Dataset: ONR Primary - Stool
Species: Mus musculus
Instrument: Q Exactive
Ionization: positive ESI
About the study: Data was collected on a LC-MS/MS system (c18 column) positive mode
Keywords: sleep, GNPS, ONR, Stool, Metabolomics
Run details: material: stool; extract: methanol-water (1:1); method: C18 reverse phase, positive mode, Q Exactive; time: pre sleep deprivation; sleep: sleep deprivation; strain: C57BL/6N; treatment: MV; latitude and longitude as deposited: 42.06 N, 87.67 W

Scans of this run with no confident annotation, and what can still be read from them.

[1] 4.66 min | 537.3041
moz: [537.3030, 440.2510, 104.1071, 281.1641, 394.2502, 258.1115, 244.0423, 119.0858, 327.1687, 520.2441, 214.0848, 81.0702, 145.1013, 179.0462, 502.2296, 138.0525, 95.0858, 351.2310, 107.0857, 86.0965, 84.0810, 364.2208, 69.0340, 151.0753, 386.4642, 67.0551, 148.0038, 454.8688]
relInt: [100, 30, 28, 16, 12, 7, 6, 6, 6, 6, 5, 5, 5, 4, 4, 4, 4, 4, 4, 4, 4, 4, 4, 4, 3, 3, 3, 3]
assignment: ["C28H42N4NaO5+ (precursor)", "C23H35N3NaO4+ (C5H7NO lost)", "C5H14NO+", "C18H21N2O+", null, "C15H16NO3+", null, "C9H11+", "C17H24N2NaO3+", null, "C11H10N4O+•", "C6H9+", "C11H13+", "C11H8NaO+", null, "C5H9NNaO2+", "C7H11+", "C24H31O2+", "C8H11+", "C5H12N+", "C5H10N+", "C17H31N3NaO4+", "C4H5O+", "C9H11O2+", null, "C5H7+", null, null]
Assignment: C28H42N4NaO5+; most likely C28H42N4O5 as [M+Na]+. No structure assigned. This ion alone may not settle the call. Estimated probability 0.80.

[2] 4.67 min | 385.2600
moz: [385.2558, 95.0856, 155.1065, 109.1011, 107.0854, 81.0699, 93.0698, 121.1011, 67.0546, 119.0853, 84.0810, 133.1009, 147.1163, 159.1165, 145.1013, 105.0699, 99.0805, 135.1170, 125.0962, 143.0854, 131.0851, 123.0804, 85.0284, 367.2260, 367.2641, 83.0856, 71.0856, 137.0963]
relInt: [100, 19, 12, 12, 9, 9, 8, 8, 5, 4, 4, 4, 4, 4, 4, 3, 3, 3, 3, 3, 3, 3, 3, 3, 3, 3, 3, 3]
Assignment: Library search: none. Candidate ion formulas, none certain: C22H33N4O2+ 0.25. Low-mass fragments fit 159.1165 C12H15+, 155.1065 C9H15O2+, 147.1163 C11H15+, 145.1013 C11H13+, 143.0854 C11H11+, 137.0963 C9H13O+, 135.1170 C10H15+, 133.1009 C10H13+, 131.0851 C10H11+, 125.0962 C8H13O+, 123.0804 C8H11O+, 121.1011 C9H13+, 119.0853 C9H11+, 109.1011 C8H13+, 107.0854 C8H11+, 105.0699 C8H9+, 99.0805 C6H11O+, 95.0856 C7H11+, 93.0698 C7H9+, 85.0284 C4H5O2+, 84.0810 C5H10N+, 83.0856 C6H11+, 81.0699 C6H9+, 71.0856 C5H11+, 67.0546 C5H7+.

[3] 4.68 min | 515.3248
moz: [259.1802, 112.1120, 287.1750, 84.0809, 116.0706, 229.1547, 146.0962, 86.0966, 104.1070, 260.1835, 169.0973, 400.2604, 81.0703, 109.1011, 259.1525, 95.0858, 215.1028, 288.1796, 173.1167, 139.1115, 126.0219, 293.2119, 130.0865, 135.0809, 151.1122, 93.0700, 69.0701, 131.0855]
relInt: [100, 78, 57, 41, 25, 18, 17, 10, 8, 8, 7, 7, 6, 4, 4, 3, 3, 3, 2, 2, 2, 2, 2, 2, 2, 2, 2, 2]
assignment: ["C16H23N2O+", "C7H14N+", "C17H23N2O2+", "C5H10N+", "C5H10NO2+", "C11H21N2O3+", "C10H12N+", "C5H12N+", "C5H14NO+", null, "C8H13N2O2+", null, "C6H9+", null, null, null, null, null, null, null, null, null, null, null, null, null, null, null]
Assignment: C28H43N4O5+; most likely C28H42N4O5 as [M+H]+. No structure assigned. Estimated probability 0.83.

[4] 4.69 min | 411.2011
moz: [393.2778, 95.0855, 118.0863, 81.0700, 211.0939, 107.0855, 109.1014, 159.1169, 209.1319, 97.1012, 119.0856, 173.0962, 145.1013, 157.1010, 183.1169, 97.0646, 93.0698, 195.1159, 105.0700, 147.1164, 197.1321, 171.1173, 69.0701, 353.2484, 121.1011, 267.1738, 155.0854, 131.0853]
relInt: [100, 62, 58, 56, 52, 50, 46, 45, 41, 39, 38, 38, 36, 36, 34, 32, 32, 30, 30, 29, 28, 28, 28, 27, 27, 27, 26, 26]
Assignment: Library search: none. No formula scored well. Low-mass fragments fit 171.1173 C13H15+, 159.1169 C12H15+, 157.1010 C12H13+, 155.0854 C12H11+, 147.1164 C11H15+, 145.1013 C11H13+, 131.0853 C10H11+, 121.1011 C9H13+, 119.0856 C9H11+, 118.0863 C5H12NO2+, 109.1014 C8H13+, 107.0855 C8H11+, 105.0700 C8H9+, 97.1012 C7H13+, 97.0646 C6H9O+, 95.0855 C7H11+, 93.0698 C7H9+, 81.0700 C6H9+, 69.0701 C5H9+.

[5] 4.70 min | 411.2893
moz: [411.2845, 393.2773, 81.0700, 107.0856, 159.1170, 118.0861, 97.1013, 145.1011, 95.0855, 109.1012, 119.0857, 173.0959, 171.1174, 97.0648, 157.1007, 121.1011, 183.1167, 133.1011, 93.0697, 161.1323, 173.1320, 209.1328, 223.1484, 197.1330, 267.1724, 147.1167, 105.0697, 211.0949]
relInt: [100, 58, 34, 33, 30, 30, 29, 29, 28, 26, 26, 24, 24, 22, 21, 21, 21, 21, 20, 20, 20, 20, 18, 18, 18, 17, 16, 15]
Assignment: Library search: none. No formula scored well. Low-mass fragments fit 173.1320 C13H17+, 171.1174 C13H15+, 161.1323 C12H17+, 159.1170 C12H15+, 157.1007 C12H13+, 147.1167 C11H15+, 145.1011 C11H13+, 133.1011 C10H13+, 121.1011 C9H13+, 119.0857 C9H11+, 118.0861 C5H12NO2+, 109.1012 C8H13+, 107.0856 C8H11+, 105.0697 C8H9+, 97.1013 C7H13+, 97.0648 C6H9O+, 95.0855 C7H11+, 93.0697 C7H9+, 81.0700 C6H9+.

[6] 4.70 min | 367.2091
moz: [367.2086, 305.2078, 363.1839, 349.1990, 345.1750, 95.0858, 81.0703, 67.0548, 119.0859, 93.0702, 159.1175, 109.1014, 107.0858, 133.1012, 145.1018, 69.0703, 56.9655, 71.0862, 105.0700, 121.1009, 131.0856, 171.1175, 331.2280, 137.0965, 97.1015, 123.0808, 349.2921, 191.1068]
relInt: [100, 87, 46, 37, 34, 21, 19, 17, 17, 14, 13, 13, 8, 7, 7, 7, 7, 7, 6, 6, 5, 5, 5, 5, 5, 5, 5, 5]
assignment: ["C18H32NaO6+ (precursor)", "C17H30NaO3+ (CH2O3 lost)", null, "C18H30NaO5+ (H2O lost)", null, "C7H11+", "C6H9+", "C5H7+", "C9H11+", "C7H9+", "C12H15+", "C8H13+", "C8H11+", "C10H13+", "C11H13+", "C5H9+", null, "C5H11+", "C8H9+", "C9H13+", "C10H11+", "C13H15+", null, "C9H13O+", "C7H13+", "C8H11O+", null, "C12H15O2+"]
Assignment: Tentative composition C18H32NaO6+. This scan alone may not settle the call. Estimated probability 0.65.

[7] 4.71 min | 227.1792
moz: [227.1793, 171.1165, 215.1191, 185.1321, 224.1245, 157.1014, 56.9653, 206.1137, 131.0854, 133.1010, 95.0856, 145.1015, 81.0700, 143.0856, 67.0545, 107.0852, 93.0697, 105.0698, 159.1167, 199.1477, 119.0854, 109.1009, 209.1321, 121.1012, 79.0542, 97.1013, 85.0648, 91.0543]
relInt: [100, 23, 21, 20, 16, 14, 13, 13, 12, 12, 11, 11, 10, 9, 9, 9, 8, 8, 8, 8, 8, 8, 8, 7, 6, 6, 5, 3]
assignment: ["C17H23+ (precursor)", "C13H15+ (C4H8 lost)", null, "C14H17+ (C3H6 lost)", null, "C12H13+ (C5H10 lost)", null, null, "C10H11+ (C7H12 lost)", "C10H13+ (C7H10 lost)", "C7H11+", "C11H13+ (C6H10 lost)", "C6H9+", "C11H11+ (C6H12 lost)", "C5H7+", "C8H11+", "C7H9+", "C8H9+", "C12H15+ (C5H8 lost)", "C15H19+ (C2H4 lost)", "C9H11+", "C8H13+", null, "C9H13+", "C6H7+", "C7H13+", null, "C7H7+"]
Assignment: Tentative composition C17H23+. Estimated probability 0.65.

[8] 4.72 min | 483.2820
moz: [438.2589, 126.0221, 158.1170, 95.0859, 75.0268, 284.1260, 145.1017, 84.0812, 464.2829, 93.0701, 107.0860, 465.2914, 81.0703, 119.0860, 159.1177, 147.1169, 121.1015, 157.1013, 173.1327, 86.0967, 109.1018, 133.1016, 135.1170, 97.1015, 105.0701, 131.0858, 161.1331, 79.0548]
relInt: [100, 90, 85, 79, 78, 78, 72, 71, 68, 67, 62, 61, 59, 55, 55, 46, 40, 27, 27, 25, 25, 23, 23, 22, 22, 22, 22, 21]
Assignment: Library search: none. No formula scored well. Low-mass fragments fit 173.1327 C13H17+, 161.1331 C12H17+, 157.1013 C12H13+, 147.1169 C11H15+, 145.1017 C11H13+, 135.1170 C10H15+, 133.1016 C10H13+, 131.0858 C10H11+, 121.1015 C9H13+, 119.0860 C9H11+, 107.0860 C8H11+, 105.0701 C8H9+, 97.1015 C7H13+, 95.0859 C7H11+, 93.0701 C7H9+, 86.0967 C5H12N+, 84.0812 C5H10N+, 81.0703 C6H9+, 79.0548 C6H7+.

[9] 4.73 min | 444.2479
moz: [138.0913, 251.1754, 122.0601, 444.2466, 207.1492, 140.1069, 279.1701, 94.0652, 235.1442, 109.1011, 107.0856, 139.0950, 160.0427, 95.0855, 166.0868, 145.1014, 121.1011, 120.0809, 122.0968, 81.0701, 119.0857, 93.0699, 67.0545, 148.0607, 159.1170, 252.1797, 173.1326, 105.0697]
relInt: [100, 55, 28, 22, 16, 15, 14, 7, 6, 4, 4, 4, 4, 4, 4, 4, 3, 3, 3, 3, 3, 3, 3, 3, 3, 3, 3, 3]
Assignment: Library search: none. Candidate ion formulas, none certain: C24H34N3O5+ 0.17. Low-mass fragments fit 140.1069 C8H14NO+, 138.0913 C8H12NO+, 122.0601 C7H8NO+, 94.0652 C6H8N+.

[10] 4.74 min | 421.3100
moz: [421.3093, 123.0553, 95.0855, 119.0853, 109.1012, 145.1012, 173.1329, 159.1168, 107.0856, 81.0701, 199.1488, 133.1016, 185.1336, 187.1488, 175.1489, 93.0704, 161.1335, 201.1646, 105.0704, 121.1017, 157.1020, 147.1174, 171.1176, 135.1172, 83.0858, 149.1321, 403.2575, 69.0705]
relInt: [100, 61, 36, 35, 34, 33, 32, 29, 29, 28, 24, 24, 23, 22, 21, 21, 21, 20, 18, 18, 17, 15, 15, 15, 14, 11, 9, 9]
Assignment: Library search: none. No formula scored well. Low-mass fragments fit 173.1329 C13H17+, 159.1168 C12H15+, 149.1321 C11H17+, 147.1174 C11H15+, 145.1012 C11H13+, 135.1172 C10H15+, 133.1016 C10H13+, 123.0553 C6H7N2O+, 121.1017 C9H13+, 119.0853 C9H11+, 109.1012 C8H13+, 107.0856 C8H11+, 105.0704 C8H9+, 95.0855 C7H11+, 93.0704 C7H9+, 83.0858 C6H11+, 81.0701 C6H9+, 69.0705 C5H9+.

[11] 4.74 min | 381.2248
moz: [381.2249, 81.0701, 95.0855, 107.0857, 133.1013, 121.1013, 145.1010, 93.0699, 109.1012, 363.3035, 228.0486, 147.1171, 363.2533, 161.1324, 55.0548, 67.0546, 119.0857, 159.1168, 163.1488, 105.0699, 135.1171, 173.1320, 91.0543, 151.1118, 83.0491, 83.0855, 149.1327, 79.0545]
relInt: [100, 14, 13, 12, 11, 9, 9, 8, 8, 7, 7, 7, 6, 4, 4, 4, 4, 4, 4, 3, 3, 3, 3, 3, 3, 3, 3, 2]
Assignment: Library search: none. No formula scored well. Low-mass fragments fit 173.1320 C13H17+, 161.1324 C12H17+, 159.1168 C12H15+, 151.1118 C10H15O+, 149.1327 C11H17+, 147.1171 C11H15+, 145.1010 C11H13+, 135.1171 C10H15+, 133.1013 C10H13+, 121.1013 C9H13+, 119.0857 C9H11+, 109.1012 C8H13+, 107.0857 C8H11+, 105.0699 C8H9+, 95.0855 C7H11+, 93.0699 C7H9+, 91.0543 C7H7+, 83.0855 C6H11+, 83.0491 C5H7O+, 81.0701 C6H9+, 79.0545 C6H7+, 67.0546 C5H7+, 55.0548 C4H7+.

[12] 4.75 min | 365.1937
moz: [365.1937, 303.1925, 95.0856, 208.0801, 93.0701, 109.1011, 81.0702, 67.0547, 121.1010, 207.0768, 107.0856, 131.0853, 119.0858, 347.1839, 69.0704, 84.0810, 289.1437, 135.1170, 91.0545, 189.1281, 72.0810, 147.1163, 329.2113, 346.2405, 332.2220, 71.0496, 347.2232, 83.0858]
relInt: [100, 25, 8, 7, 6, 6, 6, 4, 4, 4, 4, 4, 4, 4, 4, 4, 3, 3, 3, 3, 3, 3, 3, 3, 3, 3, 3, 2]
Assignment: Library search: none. No formula scored well. Precursor loses H2O to 347.1839. Low-mass fragments fit 147.1163 C11H15+, 135.1170 C10H15+, 131.0853 C10H11+, 121.1010 C9H13+, 119.0858 C9H11+, 109.1011 C8H13+, 107.0856 C8H11+, 95.0856 C7H11+, 93.0701 C7H9+, 91.0545 C7H7+, 84.0810 C5H10N+, 83.0858 C6H11+, 81.0702 C6H9+, 72.0810 C4H10N+, 71.0496 C4H7O+, 69.0704 C5H9+, 67.0547 C5H7+.

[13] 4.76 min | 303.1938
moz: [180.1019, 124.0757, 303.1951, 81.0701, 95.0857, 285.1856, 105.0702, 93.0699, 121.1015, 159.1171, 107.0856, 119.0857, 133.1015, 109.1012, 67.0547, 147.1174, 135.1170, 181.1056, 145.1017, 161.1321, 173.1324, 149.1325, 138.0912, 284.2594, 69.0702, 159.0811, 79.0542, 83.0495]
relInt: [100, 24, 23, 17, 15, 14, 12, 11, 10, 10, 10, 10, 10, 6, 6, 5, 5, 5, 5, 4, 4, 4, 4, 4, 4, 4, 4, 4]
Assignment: Tentative composition C19H27O3+. This scan alone may not settle the call.

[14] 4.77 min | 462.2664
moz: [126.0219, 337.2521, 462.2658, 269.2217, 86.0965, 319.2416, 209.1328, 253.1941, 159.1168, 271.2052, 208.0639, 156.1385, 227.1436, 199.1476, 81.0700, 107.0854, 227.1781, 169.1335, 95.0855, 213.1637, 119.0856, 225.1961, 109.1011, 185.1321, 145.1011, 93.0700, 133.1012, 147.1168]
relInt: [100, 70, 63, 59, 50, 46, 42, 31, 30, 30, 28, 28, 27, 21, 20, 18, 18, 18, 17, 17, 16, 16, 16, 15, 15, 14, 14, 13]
assignment: ["C2H8NO3S+", "C24H33O+", "C26H40NO4S+ (precursor)", null, "C5H12N+", "C24H31+", "C16H17+", "C19H25+", "C12H15+", "C19H27O+", "C7H14NO4S+", "C9H18NO+", "C16H19O+", "C15H19+", "C6H9+", "C8H11+", null, null, "C7H11+", "C16H21+", "C9H11+", null, "C8H13+", "C14H17+", "C11H13+", "C7H9+", "C10H13+", "C11H15+"]
Assignment: Tentative composition C26H40NO4S+. Estimated probability 0.64.

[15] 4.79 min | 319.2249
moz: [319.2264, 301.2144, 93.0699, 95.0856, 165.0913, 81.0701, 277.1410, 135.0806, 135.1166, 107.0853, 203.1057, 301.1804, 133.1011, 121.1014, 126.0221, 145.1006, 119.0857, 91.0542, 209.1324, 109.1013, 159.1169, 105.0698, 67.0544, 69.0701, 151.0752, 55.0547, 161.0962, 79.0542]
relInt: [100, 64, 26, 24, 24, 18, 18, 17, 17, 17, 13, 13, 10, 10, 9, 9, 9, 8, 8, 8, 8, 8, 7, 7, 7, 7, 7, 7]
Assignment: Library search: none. No formula scored well. Precursor loses H2O to 301.2144. Low-mass fragments fit 159.1169 C12H15+, 145.1006 C11H13+, 135.1166 C10H15+, 133.1011 C10H13+, 121.1014 C9H13+, 119.0857 C9H11+, 109.1013 C8H13+, 107.0853 C8H11+, 105.0698 C8H9+, 95.0856 C7H11+, 93.0699 C7H9+, 91.0542 C7H7+, 81.0701 C6H9+, 79.0542 C6H7+, 69.0701 C5H9+, 67.0544 C5H7+, 55.0547 C4H7+.

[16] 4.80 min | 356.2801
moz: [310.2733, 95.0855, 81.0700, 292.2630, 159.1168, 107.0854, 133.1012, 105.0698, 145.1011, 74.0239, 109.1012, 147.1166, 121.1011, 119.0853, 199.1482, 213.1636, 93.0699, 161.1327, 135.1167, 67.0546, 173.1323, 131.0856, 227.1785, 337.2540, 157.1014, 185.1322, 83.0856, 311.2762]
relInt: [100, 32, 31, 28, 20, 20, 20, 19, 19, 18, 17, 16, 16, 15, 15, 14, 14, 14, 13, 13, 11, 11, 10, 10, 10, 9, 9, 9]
assignment: ["C19H36NO2+ (CH2O2 lost)", "C7H11+", "C6H9+", "C19H34NO+ (CH2O2 + H2O lost)", "C12H15+", "C8H11+", "C10H13+", "C8H9+", "C11H13+", "C2H4NO2+", "C8H13+", "C11H15+", "C9H13+", "C9H11+", null, null, "C7H9+", "C12H17+", "C10H15+", "C5H7+", "C13H17+", "C10H11+", "C17H23+", null, "C12H13+", "C14H17+", "C6H11+", null]
Assignment: C20H38NO4+; most likely C20H37NO4 as [M+H]+. No structure assigned. This scan alone may not settle the call. Estimated probability 0.84.
Structure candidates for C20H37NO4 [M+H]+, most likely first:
  18-(carboxymethylamino)octadec-9-enoic acid, O=C(O)CCCCCCCC=CCCCCCCCCNCC(=O)O (0.06)
  NC(CCCCCCCCC=CCCCCCCCC(=O)O)C(=O)O (in silico) (0.05)
  something else (0.89)

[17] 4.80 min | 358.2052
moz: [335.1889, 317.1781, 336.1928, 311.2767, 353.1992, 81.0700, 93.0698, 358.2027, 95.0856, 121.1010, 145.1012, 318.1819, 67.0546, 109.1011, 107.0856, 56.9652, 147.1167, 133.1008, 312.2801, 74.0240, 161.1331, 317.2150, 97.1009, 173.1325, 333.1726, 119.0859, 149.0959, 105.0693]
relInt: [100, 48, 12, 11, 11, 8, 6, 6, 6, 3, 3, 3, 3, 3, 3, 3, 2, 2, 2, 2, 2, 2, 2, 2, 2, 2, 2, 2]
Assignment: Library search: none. No formula scored well. Low-mass fragments fit 95.0856 C7H11+, 93.0698 C7H9+, 81.0700 C6H9+.

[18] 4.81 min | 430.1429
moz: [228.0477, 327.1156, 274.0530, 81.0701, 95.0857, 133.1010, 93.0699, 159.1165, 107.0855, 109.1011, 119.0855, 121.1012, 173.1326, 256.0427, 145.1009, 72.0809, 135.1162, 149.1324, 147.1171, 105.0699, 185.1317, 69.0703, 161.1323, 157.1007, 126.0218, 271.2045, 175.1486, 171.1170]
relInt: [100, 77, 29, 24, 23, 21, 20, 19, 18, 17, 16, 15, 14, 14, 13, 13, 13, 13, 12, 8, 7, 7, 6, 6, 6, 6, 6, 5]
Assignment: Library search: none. Candidate ion formulas, none certain: C21H24N3O5S+ 0.79. Top candidate: [M+H]+ of C21H23N3O5S. Assuming C21H24N3O5S+: main product ions: 327.1156 C18H19N2O2S+, 274.0530 C14H12NO3S+, 256.0427 C14H10NO2S+, 228.0477 C13H10NOS+, 185.1317 C14H17+, 175.1486 C13H19+, 173.1326 C13H17+, 171.1170 C13H15+, 161.1323 C12H17+, 159.1165 C12H15+, 157.1007 C12H13+, 149.1324 C11H17+, 147.1171 C11H15+, 145.1009 C11H13+, 135.1162 C10H15+, 133.1010 C10H13+, 126.0218 C2H8NO3S+, 121.1012 C9H13+, 119.0855 C9H11+, 109.1011 C8H13+, 107.0855 C8H11+, 105.0699 C8H9+, 95.0857 C7H11+, 93.0699 C7H9+, 81.0701 C6H9+, 72.0809 C4H10N+, 69.0703 C5H9+.

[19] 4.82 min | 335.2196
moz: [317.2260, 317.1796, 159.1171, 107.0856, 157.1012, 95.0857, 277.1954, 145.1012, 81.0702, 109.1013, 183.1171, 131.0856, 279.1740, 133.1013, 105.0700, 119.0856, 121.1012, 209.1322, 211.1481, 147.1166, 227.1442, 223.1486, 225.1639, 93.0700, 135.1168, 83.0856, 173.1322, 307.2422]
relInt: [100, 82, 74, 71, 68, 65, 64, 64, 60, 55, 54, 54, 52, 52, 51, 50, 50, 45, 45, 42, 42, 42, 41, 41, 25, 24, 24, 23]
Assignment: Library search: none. No formula scored well. Low-mass fragments fit 173.1322 C13H17+, 147.1166 C11H15+, 135.1168 C10H15+, 133.1013 C10H13+, 131.0856 C10H11+, 121.1012 C9H13+, 119.0856 C9H11+, 109.1013 C8H13+, 107.0856 C8H11+, 105.0700 C8H9+, 95.0857 C7H11+, 93.0700 C7H9+, 83.0856 C6H11+, 81.0702 C6H9+.
